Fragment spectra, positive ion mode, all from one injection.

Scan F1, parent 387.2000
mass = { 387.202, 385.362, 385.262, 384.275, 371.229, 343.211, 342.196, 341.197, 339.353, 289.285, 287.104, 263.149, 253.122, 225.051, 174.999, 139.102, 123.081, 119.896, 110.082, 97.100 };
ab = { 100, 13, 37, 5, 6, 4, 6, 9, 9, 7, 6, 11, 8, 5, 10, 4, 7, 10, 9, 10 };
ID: Mass differences fit CO2 to 343.211. Fragments with one fitting formula: 123.081 C8H11O+. RT 568 s.

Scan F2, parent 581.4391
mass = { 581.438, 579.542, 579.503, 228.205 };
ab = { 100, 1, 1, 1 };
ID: Tentative composition C32H62NaO7+. This ion alone may not settle the call. RT 551 s.

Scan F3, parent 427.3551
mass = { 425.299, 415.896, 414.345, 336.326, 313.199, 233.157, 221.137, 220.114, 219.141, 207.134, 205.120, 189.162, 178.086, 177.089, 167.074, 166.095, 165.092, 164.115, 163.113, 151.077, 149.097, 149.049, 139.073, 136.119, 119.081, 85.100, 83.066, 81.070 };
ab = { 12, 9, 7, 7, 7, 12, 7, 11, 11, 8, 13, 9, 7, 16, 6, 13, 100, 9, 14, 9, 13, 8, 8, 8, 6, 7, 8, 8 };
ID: The ion is C29H47O2+. This scan alone may not settle the call. RT 558 s.

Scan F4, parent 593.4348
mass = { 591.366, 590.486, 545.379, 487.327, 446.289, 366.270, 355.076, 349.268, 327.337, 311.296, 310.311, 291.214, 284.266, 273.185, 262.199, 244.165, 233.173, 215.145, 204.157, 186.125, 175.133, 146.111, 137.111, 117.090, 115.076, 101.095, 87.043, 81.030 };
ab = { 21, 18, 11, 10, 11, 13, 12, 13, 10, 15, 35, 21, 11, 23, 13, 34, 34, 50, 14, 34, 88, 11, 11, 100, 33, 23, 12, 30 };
annotation = ["", "", "C28H53N2O8+ (C2H8O lost)", "", "", "", "", "C17H37N2O5+", "C20H43N2O+", "C20H39O2+", "C20H40NO+", "", "", "C18H25O2+", "", "", "", "", "", "", "C9H19O3+", "", "", "C6H13O2+", "C6H11O2+", "C6H13O+", "", ""]
ID: Tentatively the lipid HexCer 24:1;O3 (C30H57NO9, [M+NH4]+). This scan alone may not settle the call. (p = 0.65). RT 555 s.

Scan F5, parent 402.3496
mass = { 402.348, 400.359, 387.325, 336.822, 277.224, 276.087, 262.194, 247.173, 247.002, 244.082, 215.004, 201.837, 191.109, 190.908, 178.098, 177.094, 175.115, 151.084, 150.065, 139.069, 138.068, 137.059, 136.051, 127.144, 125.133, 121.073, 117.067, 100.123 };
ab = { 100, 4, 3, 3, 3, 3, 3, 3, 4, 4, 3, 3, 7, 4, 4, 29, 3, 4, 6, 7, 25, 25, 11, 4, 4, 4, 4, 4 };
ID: Unassigned. RT 551 s.

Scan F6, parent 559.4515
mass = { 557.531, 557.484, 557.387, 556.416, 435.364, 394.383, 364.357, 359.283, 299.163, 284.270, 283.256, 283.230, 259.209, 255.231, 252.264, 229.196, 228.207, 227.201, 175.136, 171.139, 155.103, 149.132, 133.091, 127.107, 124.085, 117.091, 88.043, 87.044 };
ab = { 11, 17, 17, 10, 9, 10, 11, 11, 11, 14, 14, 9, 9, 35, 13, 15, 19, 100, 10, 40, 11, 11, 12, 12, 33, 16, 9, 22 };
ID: Fragments with one fitting formula: 117.091 C6H13O2+, 87.044 C4H7O2+. RT 554 s.

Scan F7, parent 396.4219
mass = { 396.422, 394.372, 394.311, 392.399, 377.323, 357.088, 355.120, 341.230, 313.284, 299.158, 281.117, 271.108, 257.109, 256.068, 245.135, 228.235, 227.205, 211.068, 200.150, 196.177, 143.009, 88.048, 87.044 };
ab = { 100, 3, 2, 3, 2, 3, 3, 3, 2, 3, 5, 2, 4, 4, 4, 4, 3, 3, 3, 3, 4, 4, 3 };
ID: Tentative composition C26H54NO+. This scan alone may not settle the call. RT 562 s.

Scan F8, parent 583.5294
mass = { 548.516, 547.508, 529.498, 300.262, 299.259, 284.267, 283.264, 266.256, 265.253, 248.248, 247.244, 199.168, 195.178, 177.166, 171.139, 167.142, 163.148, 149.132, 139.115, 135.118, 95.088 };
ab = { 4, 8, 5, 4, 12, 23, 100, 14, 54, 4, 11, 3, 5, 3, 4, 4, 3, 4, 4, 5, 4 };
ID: Likely formula C36H70O5 ([M+H]+, ion C36H71O5+). RT 572 s.

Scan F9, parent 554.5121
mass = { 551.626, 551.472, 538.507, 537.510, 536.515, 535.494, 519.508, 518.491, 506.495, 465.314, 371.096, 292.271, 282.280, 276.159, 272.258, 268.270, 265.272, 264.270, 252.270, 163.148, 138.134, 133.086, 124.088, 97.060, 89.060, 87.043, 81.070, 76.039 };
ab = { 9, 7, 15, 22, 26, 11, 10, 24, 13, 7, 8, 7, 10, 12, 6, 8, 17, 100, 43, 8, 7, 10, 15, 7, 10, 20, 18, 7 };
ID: The ion is C34H68NO4+. This scan alone may not settle the call. RT 571 s.

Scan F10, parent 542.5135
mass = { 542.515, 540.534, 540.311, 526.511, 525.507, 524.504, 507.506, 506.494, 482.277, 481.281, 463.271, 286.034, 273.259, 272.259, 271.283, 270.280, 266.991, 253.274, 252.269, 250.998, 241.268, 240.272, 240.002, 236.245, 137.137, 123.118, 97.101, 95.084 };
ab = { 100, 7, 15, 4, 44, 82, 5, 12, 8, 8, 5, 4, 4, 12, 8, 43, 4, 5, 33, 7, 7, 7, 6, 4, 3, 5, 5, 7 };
annotation = ["C33H68NO4+ precursor", "", "", "", "", "C33H66NO3+ (H2O lost)", "", "C33H64NO2+ (2 H2O lost)", "", "", "", "", "", "C16H34NO2+", "", "C17H36NO+", "", "", "C17H34N+", "", "", "", "", "", "", "", "C7H13+", ""]
ID: Likely formula C33H67NO4 ([M+H]+, ion C33H68NO4+). This scan alone may not settle the call. (p = 0.90). RT 565 s.

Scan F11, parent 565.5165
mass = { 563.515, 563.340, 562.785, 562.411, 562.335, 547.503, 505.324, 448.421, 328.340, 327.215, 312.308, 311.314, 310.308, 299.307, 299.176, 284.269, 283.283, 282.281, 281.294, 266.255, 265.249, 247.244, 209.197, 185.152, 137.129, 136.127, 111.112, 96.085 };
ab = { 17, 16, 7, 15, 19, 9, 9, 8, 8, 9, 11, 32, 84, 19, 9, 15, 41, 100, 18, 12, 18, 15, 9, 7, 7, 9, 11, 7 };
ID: The ion is C36H69O4+. This scan alone may not settle the call. Much of the strong signal is not assigned to this ion. RT 573 s.

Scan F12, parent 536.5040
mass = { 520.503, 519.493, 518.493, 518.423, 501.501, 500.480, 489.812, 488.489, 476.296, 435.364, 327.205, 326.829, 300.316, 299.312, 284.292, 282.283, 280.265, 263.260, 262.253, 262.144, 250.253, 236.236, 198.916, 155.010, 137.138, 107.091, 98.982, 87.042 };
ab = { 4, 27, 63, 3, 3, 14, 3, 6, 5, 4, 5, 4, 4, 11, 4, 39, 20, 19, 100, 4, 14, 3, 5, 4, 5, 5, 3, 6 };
annotation = ["", "", "C34H64NO2+ (H2O lost)", "", "", "C34H62NO+ (2 H2O lost)", "", "", "", "", "", "", "", "", "", "", "", "", "C18H32N+", "", "C17H32N+", "", "", "", "", "", "", ""]
ID: Likely formula C34H65NO3 ([M+H]+, ion C34H66NO3+). This scan alone may not settle the call. (p = 0.74). RT 563 s.

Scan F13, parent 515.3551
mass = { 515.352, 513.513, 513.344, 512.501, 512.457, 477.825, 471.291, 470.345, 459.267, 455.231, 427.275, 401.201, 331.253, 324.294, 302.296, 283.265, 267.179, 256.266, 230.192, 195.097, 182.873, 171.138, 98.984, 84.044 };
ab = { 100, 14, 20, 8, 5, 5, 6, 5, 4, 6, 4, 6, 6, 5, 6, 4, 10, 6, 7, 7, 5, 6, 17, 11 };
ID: Fragments with one fitting formula: 171.138 C10H19O2+, 84.044 C4H6NO+. RT 577 s.

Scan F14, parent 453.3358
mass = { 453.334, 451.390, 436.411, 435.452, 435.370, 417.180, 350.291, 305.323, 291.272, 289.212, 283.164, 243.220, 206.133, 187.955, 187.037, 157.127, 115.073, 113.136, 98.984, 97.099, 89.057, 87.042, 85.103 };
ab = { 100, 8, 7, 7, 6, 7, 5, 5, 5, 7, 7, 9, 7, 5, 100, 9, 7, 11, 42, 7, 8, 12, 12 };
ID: The ion is C30H45O3+. This scan alone may not settle the call. RT 554 s.

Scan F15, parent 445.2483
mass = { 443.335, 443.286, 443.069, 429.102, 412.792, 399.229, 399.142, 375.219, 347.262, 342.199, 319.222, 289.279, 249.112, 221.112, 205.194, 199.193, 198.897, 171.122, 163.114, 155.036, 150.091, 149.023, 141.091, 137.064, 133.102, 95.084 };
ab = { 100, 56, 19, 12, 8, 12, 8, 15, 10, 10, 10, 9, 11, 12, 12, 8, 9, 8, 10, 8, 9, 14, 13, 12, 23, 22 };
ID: Fragments with one fitting formula: 150.091 C9H12NO+, 141.091 C8H13O2+. RT 578 s.

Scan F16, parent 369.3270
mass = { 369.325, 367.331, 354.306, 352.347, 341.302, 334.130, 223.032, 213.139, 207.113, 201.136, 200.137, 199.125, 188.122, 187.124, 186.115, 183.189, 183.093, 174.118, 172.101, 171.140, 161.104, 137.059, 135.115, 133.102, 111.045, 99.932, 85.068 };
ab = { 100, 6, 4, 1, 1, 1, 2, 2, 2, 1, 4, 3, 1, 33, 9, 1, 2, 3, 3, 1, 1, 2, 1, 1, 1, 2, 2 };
annotation = ["C25H41N2+ precursor", "", "", "", "", "", "", "C14H17N2+", "", "", "", "", "", "C12H15N2+", "C12H14N2+•", "", "", "", "", "", "", "", "", "", "", "", ""]
ID: Tentative composition C25H41N2+. This scan alone may not settle the call. (p = 0.77). RT 563 s.

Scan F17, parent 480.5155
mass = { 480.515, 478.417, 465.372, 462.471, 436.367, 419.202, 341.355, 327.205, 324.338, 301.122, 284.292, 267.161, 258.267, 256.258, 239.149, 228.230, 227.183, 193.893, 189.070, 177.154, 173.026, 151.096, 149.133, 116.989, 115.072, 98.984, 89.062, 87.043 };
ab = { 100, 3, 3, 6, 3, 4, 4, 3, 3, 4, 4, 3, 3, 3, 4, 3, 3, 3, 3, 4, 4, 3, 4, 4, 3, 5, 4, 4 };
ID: Tentative composition C32H66NO+. This scan alone may not settle the call. RT 568 s.

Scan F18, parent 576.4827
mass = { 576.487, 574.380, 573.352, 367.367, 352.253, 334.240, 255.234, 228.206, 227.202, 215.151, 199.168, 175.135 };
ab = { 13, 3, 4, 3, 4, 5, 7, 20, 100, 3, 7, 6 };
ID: Tentative composition C32H66NO7+. This ion alone may not settle the call. RT 551 s.

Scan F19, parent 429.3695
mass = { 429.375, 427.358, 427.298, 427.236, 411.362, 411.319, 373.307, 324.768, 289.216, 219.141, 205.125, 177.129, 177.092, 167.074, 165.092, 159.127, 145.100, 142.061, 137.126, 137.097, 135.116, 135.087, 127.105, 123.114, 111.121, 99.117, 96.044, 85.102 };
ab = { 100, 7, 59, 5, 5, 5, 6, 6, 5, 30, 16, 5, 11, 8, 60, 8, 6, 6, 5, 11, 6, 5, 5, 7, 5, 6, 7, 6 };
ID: Fragments with one fitting formula: 142.061 C5H8N3O2+, 137.097 C9H13O+, 99.117 C7H15+. RT 579 s.

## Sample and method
Sample origin: Homo sapiens
MS platform: maXis impact HD
Study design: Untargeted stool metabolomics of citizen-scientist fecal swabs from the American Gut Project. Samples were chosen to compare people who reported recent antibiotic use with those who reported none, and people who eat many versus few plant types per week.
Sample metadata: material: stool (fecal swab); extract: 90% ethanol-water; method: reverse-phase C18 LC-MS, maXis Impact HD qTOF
Dataset: American Gut Phase 1 - Metabolomics
Tags: human, stool, fecal, metabolome
